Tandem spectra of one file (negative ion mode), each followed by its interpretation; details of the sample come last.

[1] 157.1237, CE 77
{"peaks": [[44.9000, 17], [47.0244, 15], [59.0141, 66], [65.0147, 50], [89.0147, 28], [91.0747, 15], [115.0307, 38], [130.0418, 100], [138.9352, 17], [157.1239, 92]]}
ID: C9H17O2-; most likely C9H18O2 as [M-H]-. No structure assigned. Much of the strong signal is not assigned to this ion. The spectrum may be mixed. RT = 19.9 min

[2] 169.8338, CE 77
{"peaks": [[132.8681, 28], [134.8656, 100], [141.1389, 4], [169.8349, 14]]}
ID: Reads as inorganic or metal-containing ion. A better scan would help confirm this. RT = 20.0 min

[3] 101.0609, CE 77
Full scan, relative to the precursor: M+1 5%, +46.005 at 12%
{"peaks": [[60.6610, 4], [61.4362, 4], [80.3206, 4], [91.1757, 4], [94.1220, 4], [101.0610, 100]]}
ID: The ion is C5H9O2-. A better scan would help confirm this. RT = 19.9 min

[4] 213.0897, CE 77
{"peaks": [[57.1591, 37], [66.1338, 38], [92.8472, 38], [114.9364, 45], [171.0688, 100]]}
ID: Ion formula probably C10H9N6-. A better scan would help confirm this. The spectrum may be mixed. RT = 19.9 min

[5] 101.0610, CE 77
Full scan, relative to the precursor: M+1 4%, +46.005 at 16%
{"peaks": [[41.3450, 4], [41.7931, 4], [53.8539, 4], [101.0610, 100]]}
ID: The ion is C5H9O2-. A better scan would help confirm this. RT = 19.8 min

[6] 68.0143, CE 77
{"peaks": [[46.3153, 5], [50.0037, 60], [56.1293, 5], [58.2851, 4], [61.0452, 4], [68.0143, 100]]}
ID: Mass differences fit H2O to 50.0037. C3H2NO-; most likely C3H3NO as [M-H]-. No structure assigned. A better scan would help confirm this. RT = 19.9 min.
Ranked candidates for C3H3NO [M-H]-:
  2-aminocycloprop-2-en-1-one, Nc1cc1=O 0.12
  Propiolamide, C#CC(N)=O 0.04
  2-hydroxyprop-2-enenitrile, C=C(O)C#N 0.03
  other 0.81

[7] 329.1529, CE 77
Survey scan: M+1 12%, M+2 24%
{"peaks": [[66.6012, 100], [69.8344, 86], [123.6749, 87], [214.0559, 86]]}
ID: Ion formula probably C17H26ClO4-. A better scan would help confirm this. Much of the strong signal is not assigned to this ion. RT = 20.0 min

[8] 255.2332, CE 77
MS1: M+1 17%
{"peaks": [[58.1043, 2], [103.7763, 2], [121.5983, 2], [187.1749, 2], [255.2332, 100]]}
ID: The ion is C16H31O2-. A better scan would help confirm this. RT = 19.9 min

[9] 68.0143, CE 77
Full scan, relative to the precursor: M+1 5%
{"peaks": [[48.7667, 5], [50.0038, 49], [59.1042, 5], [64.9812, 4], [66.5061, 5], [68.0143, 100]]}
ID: Mass differences fit H2O to 50.0038. C3H2NO-; most likely C3H3NO as [M-H]-. No structure assigned. RT = 20.0 min

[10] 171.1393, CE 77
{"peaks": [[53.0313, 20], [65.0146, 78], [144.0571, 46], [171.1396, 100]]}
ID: The ion is C10H19O2-. The spectrum may be mixed. RT = 20.0 min

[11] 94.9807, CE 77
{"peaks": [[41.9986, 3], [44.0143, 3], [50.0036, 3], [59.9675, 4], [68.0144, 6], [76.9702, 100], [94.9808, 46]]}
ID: Mass differences fit H2O to 76.9702. The ion is CH3O3S-. A better scan would help confirm this. RT = 19.9 min.
Ranked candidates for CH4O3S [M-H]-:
  Methanesulfonic acid, CS(=O)(=O)O 0.19
  C=S(=O)(O)O 0.03
  other 0.78

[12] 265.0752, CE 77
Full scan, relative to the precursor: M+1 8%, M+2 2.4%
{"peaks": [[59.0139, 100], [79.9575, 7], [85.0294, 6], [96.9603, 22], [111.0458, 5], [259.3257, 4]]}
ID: The ion is C10H17O6S-. A better scan would help confirm this. RT = 19.9 min

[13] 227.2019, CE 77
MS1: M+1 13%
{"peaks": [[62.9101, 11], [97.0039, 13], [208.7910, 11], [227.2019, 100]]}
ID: The ion is C14H27O2-. RT = 19.9 min

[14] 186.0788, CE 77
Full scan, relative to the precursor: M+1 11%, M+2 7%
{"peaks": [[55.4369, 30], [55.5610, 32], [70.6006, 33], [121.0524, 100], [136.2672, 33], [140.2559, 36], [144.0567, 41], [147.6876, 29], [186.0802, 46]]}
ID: C9H8N5-; most likely C9H9N5 as [M-H]-. No structure assigned. Much of the strong signal is not assigned to this ion. RT = 19.9 min

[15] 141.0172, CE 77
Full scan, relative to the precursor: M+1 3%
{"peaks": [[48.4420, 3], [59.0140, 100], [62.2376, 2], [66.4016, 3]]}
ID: Ion formula probably C4H6NaO4-. This ion alone may not settle the call. RT = 19.9 min

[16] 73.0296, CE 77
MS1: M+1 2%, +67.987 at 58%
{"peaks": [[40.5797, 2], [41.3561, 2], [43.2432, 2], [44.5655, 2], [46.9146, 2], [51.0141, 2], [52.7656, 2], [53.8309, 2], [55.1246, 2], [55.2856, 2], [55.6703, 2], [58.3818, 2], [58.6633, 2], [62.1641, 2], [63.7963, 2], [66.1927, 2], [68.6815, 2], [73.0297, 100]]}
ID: The ion is C3H5O2-. A better scan would help confirm this. RT = 19.9 min

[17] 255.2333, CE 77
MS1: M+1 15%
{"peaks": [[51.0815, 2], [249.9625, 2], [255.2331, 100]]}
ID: The ion is C16H31O2-. A better scan would help confirm this. RT = 19.9 min

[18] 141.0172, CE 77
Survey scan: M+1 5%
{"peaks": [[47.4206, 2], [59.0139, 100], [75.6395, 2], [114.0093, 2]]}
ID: Ion formula probably C4H6NaO4-. This ion alone may not settle the call. RT = 19.9 min

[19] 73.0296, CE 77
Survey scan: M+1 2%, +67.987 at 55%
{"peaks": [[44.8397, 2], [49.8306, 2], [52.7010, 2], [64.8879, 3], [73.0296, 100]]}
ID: The ion is C3H5O2-. A better scan would help confirm this. RT = 20.0 min

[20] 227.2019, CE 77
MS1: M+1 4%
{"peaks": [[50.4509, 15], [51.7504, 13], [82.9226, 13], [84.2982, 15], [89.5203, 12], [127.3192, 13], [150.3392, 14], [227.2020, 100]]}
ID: The ion is C14H27O2-. A better scan would help confirm this. RT = 19.9 min

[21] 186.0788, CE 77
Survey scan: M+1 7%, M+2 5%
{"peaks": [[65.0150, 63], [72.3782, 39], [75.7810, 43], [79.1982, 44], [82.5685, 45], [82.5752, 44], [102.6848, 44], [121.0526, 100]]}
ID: The ion is C9H8N5-. Much of the strong signal is not assigned to this ion. RT = 19.9 min

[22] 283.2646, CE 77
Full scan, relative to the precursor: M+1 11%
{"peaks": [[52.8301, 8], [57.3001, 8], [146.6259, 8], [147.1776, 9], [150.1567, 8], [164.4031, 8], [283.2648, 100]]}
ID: The ion is C18H35O2-. A better scan would help confirm this. RT = 19.8 min

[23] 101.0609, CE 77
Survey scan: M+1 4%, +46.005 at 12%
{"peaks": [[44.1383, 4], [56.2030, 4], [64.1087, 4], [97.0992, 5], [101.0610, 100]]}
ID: The ion is C5H9O2-. A better scan would help confirm this. RT = 20.0 min

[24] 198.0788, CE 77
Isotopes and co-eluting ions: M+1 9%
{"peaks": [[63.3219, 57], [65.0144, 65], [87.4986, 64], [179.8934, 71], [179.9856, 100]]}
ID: The ion is C10H8N5-. A better scan would help confirm this. Much of the strong signal is not assigned to this ion. RT = 19.9 min

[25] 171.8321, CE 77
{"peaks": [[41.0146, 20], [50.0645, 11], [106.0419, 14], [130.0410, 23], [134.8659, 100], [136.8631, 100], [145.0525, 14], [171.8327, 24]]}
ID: No confident formula. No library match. The spectrum may be mixed. RT = 19.9 min

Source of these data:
Mass spectrometer: Thermo Orbitrap Exploris 240
This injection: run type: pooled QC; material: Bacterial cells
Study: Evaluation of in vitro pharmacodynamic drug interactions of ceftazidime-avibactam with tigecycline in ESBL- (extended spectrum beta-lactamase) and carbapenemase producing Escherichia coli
